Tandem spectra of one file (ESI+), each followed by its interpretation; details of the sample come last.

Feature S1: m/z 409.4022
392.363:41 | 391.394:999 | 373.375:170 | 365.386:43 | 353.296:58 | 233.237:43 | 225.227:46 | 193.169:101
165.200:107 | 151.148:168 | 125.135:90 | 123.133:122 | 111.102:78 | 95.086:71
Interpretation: Likely formula C27H52O2 ([M+H]+, ion C27H53O2+). Elutes at 36.2 min.
Assigned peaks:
  95.086 C7H11+
  151.148 C11H19+
  391.394 C27H51O+ (H2O lost)

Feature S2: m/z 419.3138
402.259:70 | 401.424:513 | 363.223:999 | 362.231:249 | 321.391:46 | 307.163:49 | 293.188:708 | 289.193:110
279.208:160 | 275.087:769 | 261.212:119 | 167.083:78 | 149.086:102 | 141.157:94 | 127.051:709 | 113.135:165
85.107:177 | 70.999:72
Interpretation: Best ion formula, uncertain: C26H43O4+. A better scan would help confirm this. Much of the strong signal is not assigned to this ion. Elutes at 35.3 min.

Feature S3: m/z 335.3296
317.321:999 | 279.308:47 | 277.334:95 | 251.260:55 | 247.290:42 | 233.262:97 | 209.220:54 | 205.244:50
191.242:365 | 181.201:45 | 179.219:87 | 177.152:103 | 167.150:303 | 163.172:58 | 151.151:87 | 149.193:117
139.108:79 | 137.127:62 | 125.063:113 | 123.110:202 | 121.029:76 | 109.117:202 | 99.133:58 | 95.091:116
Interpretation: Ion formula C23H43O+; adduct and structure open. A better scan would help confirm this. Elutes at 35.2 min.

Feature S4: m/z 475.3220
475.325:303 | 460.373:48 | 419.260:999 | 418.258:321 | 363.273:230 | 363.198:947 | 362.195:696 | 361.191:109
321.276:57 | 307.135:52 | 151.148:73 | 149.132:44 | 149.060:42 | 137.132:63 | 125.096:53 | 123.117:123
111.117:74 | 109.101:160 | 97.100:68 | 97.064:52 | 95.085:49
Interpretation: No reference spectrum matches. No formula scored well. Precursor loses C4H8 to 419.260. Fragments with one fitting formula: 151.148 C11H19+, 137.132 C10H17+, 123.117 C9H15+, 111.117 C8H15+, 109.101 C8H13+, 97.100 C7H13+. Elutes at 34.8 min.

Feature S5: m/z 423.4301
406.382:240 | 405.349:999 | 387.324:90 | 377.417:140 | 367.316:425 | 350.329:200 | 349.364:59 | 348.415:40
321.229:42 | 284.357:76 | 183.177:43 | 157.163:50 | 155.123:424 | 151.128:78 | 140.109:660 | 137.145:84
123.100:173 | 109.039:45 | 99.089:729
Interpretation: Best ion formula, uncertain: C27H55N2O+. A better scan would help confirm this. Much of the strong signal is not assigned to this ion. Elutes at 36.3 min.

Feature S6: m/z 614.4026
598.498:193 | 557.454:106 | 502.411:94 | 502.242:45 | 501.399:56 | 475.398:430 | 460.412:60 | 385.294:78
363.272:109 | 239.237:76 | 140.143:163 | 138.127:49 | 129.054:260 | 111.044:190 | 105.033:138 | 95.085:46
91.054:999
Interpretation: Best ion formula, uncertain: C36H56NO7+. Elutes at 35.5 min.
Possible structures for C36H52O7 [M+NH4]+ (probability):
  CC(C)CCCCCCCCCCCCC(=O)OCC(O)C1OC(c2ccccc2)OC2COC(c3ccccc3)OC21, p=0.07
  CCCCCCCCCCCCCCCC(=O)OCC(O)C1OC(c2ccccc2)OC2COC(c3ccccc3)OC21, p=0.05
  something else, p=0.88
Assigned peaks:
  91.054 C7H7+
  95.085 C7H11+
  105.033 C7H5O+
  111.044 C6H7O2+
  129.054 C6H9O3+
  239.237 C16H31O+
  363.272 C19H39O6+
  385.294 C22H41O5+

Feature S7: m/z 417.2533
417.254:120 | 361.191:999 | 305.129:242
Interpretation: Likely formula C25H37O3P ([M+H]+, ion C25H38O3P+). Class: Benzene and substituted derivatives. A better scan would help confirm this. Elutes at 35.8 min.
Possible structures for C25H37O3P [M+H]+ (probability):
  CC(C)(C)c1ccc(OP(C)(=O)Oc2ccc(C(C)(C)C)cc2C(C)(C)C)cc1 (in silico), p=0.06
  Cc1ccc(OP(O)Oc2ccc(C(C)(C)C)cc2C(C)(C)C)c(C(C)(C)C)c1, p=0.04
  Cc1cc(C(C)(C)C)ccc1OP(O)Oc1ccc(C(C)(C)C)cc1C(C)(C)C, p=0.03
  something else, p=0.87
Assigned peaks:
  305.129 C17H22O3P+ (C8H16 lost)
  361.191 C21H30O3P+ (C4H8 lost)
  417.254 C25H38O3P+ precursor

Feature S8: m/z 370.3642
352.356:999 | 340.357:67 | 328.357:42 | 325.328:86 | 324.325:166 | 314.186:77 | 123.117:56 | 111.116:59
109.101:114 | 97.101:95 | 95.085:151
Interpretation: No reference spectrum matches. No formula scored well. Fragments with one fitting formula: 123.117 C9H15+, 111.116 C8H15+, 109.101 C8H13+, 97.101 C7H13+, 95.085 C7H11+. Elutes at 35.0 min.

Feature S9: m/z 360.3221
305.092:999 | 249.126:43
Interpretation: Ion formula C22H43NNaO+; adduct and structure open. This ion alone may not settle the call. Much of the strong signal is not assigned to this ion. Elutes at 35.5 min.

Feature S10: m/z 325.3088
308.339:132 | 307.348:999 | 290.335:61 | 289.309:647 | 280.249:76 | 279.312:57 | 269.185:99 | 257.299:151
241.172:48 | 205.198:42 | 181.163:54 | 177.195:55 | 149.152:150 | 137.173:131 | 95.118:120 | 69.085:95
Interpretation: Ion formula C21H41O2+; adduct and structure open. A better scan would help confirm this. Elutes at 34.9 min.

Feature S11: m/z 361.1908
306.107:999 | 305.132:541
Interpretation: Best ion formula, uncertain: C20H26FN2O3+. A better scan would help confirm this. Elutes at 36.0 min.

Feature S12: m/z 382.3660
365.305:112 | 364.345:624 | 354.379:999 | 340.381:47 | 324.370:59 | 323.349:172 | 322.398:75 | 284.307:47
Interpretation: Ion formula C24H48NO2+; adduct and structure open. A better scan would help confirm this. Much of the strong signal is not assigned to this ion. Elutes at 35.3 min.

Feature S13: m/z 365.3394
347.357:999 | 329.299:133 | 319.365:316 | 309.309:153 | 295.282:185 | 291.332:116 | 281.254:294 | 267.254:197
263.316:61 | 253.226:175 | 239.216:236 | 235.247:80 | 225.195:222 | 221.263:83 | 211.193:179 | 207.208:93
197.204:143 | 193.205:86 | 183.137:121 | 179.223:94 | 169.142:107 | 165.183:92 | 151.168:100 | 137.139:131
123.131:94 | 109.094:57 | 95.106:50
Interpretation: Ion formula C24H45O2+; adduct and structure open. A better scan would help confirm this. Much of the strong signal is not assigned to this ion. Elutes at 35.9 min.

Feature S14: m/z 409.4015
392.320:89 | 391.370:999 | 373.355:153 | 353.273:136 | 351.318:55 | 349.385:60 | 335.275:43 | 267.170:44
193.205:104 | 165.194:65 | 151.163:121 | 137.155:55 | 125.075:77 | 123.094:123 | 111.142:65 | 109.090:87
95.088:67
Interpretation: Ion formula C27H53O2+; adduct and structure open. A better scan would help confirm this. Much of the strong signal is not assigned to this ion. Elutes at 35.1 min.

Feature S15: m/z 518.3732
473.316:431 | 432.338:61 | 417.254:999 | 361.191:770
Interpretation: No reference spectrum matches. Formula candidates: C31H53NO3P+, score 0.25. Precursor loses C2H7N to 473.316. Elutes at 34.8 min.

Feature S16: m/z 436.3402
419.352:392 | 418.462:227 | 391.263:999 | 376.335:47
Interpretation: Best ion formula, uncertain: C26H46NO4+. A better scan would help confirm this. Much of the strong signal is not assigned to this ion. Elutes at 35.5 min.

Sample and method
Source: Homo sapiens
Acquired on: LTQ Orbitrap Velos
Study design: Primary human microvascular endothelial cells were infected with icMERS-CoV or mock-treated, and lipids were profiled over a 0 to 48 h time course. The design compares infected cells with time-matched mock controls to capture the host lipidome response.
Method: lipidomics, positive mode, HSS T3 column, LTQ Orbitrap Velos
Extract: MPLEx chloroform phase (lipids)
Time: 12 h
Treatment: icMERS-CoV infection
Material: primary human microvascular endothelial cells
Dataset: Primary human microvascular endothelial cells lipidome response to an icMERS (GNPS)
Keywords: omics, lipidomics, MERS-CoV
Repository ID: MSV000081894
